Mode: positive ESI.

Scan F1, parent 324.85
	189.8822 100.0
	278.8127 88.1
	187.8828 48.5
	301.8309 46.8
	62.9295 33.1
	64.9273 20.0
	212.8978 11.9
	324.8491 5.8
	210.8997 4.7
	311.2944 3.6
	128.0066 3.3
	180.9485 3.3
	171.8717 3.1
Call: Likely inorganic or metal-containing ion. Confidence 0.80. RT = 5.9 min

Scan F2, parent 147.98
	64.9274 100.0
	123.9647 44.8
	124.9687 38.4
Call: Likely inorganic or metal-containing ion. Confidence 0.80. RT = 6.0 min

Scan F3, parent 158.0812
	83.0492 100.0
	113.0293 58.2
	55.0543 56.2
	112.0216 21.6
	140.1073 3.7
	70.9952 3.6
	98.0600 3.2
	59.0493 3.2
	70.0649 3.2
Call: Fragments with one fitting formula: 83.0492 C5H7O+, 55.0543 C4H7+. No confident formula. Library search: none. RT = 5.7 min

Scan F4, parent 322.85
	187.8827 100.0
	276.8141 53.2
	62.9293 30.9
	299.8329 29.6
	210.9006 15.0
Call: Likely inorganic or metal-containing ion. Confidence 0.80. RT = 6.1 min

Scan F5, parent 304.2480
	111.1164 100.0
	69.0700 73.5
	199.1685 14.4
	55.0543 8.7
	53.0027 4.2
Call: Fragments with one fitting formula: 111.1164 C8H15+, 69.0700 C5H9+, 55.0543 C4H7+. No confident formula. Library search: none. RT = 5.7 min

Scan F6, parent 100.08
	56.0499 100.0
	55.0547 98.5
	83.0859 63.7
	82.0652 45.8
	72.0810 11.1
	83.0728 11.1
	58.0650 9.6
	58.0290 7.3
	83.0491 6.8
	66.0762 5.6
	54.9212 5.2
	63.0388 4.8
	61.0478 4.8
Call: No confident formula. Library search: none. RT = 5.8 min

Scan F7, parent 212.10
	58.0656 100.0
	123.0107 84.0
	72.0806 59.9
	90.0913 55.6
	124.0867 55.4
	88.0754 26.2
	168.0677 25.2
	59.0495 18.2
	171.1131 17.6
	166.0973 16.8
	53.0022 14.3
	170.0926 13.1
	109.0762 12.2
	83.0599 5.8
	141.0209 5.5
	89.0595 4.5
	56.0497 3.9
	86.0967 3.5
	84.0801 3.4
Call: Fragments with one fitting formula: 170.0926 C7H12N3O2+, 90.0913 C4H12NO+, 88.0754 C4H10NO+, 83.0599 C4H7N2+, 72.0806 C4H10N+, 59.0495 C3H7O+, 58.0656 C3H8N+. No confident formula. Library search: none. RT = 5.9 min

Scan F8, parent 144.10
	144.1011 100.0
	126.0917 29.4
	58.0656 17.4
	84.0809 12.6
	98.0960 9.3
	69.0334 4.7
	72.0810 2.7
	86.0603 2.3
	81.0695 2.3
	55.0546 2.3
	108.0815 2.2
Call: Fragments with one fitting formula: 98.0960 C6H12N+, 86.0603 C4H8NO+, 81.0695 C6H9+, 72.0810 C4H10N+, 69.0334 C4H5O+. No confident formula. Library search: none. RT = 5.9 min

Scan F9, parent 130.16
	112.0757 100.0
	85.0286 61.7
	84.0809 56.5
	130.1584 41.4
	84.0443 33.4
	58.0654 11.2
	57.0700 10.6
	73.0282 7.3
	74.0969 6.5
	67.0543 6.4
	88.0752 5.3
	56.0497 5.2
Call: Fragments with one fitting formula: 74.0969 C4H12N+, 58.0654 C3H8N+, 57.0700 C4H9+. No confident formula. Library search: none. RT = 5.7 min

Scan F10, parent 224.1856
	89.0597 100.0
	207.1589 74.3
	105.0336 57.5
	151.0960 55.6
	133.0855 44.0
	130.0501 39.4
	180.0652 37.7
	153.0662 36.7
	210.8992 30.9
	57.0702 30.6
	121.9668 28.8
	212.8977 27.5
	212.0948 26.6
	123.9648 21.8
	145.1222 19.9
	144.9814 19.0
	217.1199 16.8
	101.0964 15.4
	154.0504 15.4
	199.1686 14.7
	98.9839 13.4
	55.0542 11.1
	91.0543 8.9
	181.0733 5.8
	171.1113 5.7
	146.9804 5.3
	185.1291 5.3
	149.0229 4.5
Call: No confident formula. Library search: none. RT = 6.1 min

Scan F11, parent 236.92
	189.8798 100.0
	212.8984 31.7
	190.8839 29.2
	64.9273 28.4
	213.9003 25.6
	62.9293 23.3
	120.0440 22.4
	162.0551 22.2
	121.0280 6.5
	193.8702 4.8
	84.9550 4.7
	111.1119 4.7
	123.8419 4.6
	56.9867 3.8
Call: Likely inorganic or metal-containing ion. Confidence 0.80. RT = 5.8 min

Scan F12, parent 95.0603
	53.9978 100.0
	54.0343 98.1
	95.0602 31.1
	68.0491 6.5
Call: Fragments with one fitting formula: 68.0491 C4H6N+, 54.0343 C3H4N+. No confident formula. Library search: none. RT = 6.1 min

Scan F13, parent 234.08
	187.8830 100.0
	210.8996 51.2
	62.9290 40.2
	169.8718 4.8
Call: Likely inorganic or metal-containing ion. Confidence 0.80. RT = 6.2 min

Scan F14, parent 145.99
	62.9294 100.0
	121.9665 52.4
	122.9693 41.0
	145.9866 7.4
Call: Likely inorganic or metal-containing ion. Confidence 0.80. RT = 5.9 min

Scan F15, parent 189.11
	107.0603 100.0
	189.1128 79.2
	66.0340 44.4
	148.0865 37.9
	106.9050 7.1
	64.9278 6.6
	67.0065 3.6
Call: Fragments with one fitting formula: 107.0603 C6H7N2+, 66.0340 C4H4N+. No confident formula. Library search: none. RT = 6.2 min

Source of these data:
Organism or sample type: Homo sapiens
Instrument: Q Exactive
Run details: extract: chloroform/methanol/water (1:3:1); smoking: NonSmoker; clinical group: resistant hypertension patients; material: urine; method: pHILIC, Q Exactive, positive mode MS/MS
Study: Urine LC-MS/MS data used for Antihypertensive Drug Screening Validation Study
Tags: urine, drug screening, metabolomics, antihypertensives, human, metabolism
